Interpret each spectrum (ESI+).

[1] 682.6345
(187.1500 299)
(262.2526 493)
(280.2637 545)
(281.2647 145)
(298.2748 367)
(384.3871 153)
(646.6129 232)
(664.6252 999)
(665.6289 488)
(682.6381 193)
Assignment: C42H84NO5+; most likely C42H83NO5 as [M+H]+. No structure assigned. Eluted at 606 s.

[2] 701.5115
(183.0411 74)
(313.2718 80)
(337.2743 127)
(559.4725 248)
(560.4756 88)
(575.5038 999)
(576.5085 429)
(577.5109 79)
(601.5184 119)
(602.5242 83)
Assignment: Ion formula C39H74O8P+; adduct and structure open. Eluted at 619 s.

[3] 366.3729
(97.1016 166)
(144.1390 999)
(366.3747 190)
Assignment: Likely the lipid FA 24:1 amide (C24H47NO, [M+H]+). A better scan would help confirm this. (p = 0.73). Eluted at 620 s.

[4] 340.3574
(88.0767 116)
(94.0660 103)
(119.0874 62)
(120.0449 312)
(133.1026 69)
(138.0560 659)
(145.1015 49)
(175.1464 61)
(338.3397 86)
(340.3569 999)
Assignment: Low-mass fragments fit 138.0560 C7H8NO2+, 94.0660 C6H8N+. No formula scored well. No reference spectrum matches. Eluted at 602 s.

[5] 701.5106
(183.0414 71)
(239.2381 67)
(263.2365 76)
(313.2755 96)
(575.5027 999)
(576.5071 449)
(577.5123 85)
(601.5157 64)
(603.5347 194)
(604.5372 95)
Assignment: Ion formula probably C39H74O8P+. Another ion of the same compound would help confirm this. Eluted at 640 s.

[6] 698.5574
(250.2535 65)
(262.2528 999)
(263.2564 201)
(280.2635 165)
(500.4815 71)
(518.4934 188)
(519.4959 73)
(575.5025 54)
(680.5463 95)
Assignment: Ion formula C40H76NO8+; adduct and structure open. A better scan would help confirm this. Eluted at 612 s.

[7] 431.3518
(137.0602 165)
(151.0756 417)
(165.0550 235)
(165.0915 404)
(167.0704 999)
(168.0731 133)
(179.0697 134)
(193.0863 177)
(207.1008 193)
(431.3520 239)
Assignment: C28H47O3+; most likely C28H46O3 as [M+H]+. No structure assigned. (p = 0.72). Eluted at 640 s.
Chance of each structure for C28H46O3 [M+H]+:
CC1=C(C)C2=C(CCC(C)(CCCC(C)CCCC(C)CCCC(C)C)O2)C(=O)C1=O (0.11)
CC(=CCC1=C(O)C(C)=C(C)C(=O)C1=O)CCCC(C)CCCC(C)CCCC(C)C (0.06)
Cc1c(O)cc2c(c1C)OC(C)(CCCC(C)CCCC(C)CCCC(C)C)CC2=O (0.05)
Cc1c(O)cc2c(c1C=O)OC(C)(CCCC(C)CCCC(C)CCCC(C)C)CC2 (0.03)
other (0.75)

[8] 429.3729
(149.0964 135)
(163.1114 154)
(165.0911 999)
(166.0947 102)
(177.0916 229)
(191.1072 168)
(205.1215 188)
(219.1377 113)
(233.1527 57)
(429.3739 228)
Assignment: C29H49O2+; most likely C29H48O2 as [M+H]+. No structure assigned. Class: Prenol lipids. (p = 0.72). Eluted at 634 s.
Chance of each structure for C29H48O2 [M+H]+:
C=C(C)CCCC(C)CCCC(C)CCCC1(C)CCc2c(C)c(O)c(C)c(C)c2O1 (0.30)
C=C(C)C(CCC(C)CCCC(C)C)CCC1(C)CCc2c(C)c(O)c(C)c(C)c2O1 (0.03)
other (0.67)

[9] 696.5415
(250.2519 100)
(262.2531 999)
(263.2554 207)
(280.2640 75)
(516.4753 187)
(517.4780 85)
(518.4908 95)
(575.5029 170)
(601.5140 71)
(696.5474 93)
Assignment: Ion formula C40H74NO8+; adduct and structure open. Eluted at 603 s.

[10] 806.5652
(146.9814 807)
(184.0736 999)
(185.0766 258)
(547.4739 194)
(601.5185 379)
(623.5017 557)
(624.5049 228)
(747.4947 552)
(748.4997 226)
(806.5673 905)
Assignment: Neutral losses: C3H9N to 747.4947. Ion formula probably C44H82NNaO8P+. Class: Glycerophospholipids. (p = 0.74). Eluted at 621 s.

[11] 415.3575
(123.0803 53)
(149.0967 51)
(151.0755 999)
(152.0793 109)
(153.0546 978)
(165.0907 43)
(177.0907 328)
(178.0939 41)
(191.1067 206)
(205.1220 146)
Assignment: Ion formula probably C28H47O2+. A better scan would help confirm this. Eluted at 626 s.

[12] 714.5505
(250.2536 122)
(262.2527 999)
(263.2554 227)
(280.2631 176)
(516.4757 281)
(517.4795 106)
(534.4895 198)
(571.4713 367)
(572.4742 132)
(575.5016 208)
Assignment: Neutral losses: C6H12O6 to 534.4895. Ion formula probably C40H76NO9+. A better scan would help confirm this. Eluted at 598 s.

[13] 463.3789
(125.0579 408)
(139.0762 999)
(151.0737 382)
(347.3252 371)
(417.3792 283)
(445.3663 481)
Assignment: Ion formula probably C29H51O4+. Eluted at 598 s.

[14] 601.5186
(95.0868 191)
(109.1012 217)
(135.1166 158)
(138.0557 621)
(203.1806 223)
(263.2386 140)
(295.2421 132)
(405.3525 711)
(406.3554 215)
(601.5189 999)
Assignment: Ion formula C39H69O4+; adduct and structure open. A better scan would help confirm this. Eluted at 625 s.

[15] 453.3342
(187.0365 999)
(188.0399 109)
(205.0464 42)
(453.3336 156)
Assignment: Ion formula probably C28H46NaO3+. Another ion of the same compound would help confirm this. Eluted at 640 s.

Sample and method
Source given for the study: food metagenome
Mass spectrometer: maXis
Preparation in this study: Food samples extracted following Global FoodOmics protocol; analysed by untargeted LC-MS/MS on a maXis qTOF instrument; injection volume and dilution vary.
This injection: material: pumpkin seeds
Data set: GFOP - subsets - Qemistree
